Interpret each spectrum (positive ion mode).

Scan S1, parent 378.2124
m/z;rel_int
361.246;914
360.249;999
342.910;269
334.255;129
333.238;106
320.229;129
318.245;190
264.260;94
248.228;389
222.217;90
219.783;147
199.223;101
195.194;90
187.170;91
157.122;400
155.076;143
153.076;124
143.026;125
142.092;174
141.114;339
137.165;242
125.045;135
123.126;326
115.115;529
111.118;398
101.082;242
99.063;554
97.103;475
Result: Low-mass fragments fit 157.122 C9H17O2+, 141.114 C6H13N4+, 111.118 C8H15+. Retention 1052 s.

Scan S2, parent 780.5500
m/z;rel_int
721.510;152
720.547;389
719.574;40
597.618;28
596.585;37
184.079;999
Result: Tentative composition C44H79NO8P+. Much of the strong signal is not assigned to this ion. Retention 1057 s.

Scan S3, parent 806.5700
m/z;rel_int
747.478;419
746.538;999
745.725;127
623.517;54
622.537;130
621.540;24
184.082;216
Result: Tentative composition C46H81NO8P+. This scan alone may not settle the call. Much of the strong signal is not assigned to this ion. Retention 1065 s.

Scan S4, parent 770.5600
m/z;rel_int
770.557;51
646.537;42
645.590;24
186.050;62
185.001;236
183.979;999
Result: Tentative composition C43H79NO8P+. Retention 1068 s.

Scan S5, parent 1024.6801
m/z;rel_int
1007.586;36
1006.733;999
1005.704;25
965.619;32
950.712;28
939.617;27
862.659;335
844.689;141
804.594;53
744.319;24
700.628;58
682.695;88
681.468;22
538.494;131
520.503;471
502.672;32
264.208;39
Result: Tentative composition C52H98NO18+. This scan alone may not settle the call. Much of the strong signal is not assigned to this ion. Retention 1069 s.

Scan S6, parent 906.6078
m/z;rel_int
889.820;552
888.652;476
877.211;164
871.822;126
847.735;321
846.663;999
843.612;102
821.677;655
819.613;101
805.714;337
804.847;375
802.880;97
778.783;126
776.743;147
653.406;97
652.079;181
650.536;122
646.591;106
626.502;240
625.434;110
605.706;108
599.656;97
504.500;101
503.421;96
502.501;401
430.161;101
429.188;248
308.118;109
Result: Tentative composition C47H89NO13P+. This ion alone may not settle the call. Much of the strong signal is not assigned to this ion. Retention 1070 s.

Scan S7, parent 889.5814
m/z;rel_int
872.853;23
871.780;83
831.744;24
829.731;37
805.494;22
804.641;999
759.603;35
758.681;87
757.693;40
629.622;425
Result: Tentative composition C47H86O13P+. This scan alone may not settle the call. Much of the strong signal is not assigned to this ion. Retention 1074 s.

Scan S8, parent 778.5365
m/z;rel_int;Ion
778.536;61;precursor
719.464;208;C39H69NaO8P+ (C3H9N lost)
595.471;999;
573.488;269;
463.223;49;C23H37NaO6P+
313.274;37;
184.074;92;
146.982;615;C2H5NaO4P+
Result: Tentative composition C42H78NNaO8P+. Likely class: Glycerophospholipids. Estimated probability 0.51. Retention 1082 s.

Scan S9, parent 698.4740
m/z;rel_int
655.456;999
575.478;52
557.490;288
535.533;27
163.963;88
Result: The ion is C36H70NNaO8P+. This scan alone may not settle the call. Retention 1090 s.

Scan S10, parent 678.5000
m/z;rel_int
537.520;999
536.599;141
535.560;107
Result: Likely inorganic or metal-containing ion. Estimated probability 0.65. Retention 1090 s.

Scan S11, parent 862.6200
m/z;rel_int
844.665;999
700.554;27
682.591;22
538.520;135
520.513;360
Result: Tentative composition C46H88NO13+. This scan alone may not settle the call. Much of the strong signal is not assigned to this ion. Retention 1103 s.

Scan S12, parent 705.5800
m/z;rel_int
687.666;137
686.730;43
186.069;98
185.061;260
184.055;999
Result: Tentative composition C40H82O7P+. This scan alone may not settle the call. Much of the strong signal is not assigned to this ion. Retention 1112 s.

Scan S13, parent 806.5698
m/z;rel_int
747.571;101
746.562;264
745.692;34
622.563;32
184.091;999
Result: Tentative composition C46H81NO8P+. This scan alone may not settle the call. Much of the strong signal is not assigned to this ion. Retention 1117 s.

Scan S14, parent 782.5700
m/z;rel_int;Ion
723.567;999;C43H80O6P+ (CHNO2 lost)
722.560;524;
599.626;193;
598.753;85;
184.078;509;
Result: Tentative composition C44H81NO8P+. Likely class: Glycerophospholipids. Estimated probability 0.81. Retention 1144 s.

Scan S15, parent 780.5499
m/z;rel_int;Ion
780.552;74;precursor
721.478;266;C39H71NaO8P+ (C3H9N lost)
597.486;999;
575.504;462;
502.322;26;
465.236;53;C23H39NaO6P+
263.236;27;
184.073;86;
146.982;885;C2H5NaO4P+
95.085;22;
Result: Likely formula C42H80NO8P ([M+Na]+, ion C42H80NNaO8P+). Likely class: Glycerophospholipids. Estimated probability 0.83. Retention 1150 s.

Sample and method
Species: Homo sapiens
MS platform: LTQ Velos ETD
Study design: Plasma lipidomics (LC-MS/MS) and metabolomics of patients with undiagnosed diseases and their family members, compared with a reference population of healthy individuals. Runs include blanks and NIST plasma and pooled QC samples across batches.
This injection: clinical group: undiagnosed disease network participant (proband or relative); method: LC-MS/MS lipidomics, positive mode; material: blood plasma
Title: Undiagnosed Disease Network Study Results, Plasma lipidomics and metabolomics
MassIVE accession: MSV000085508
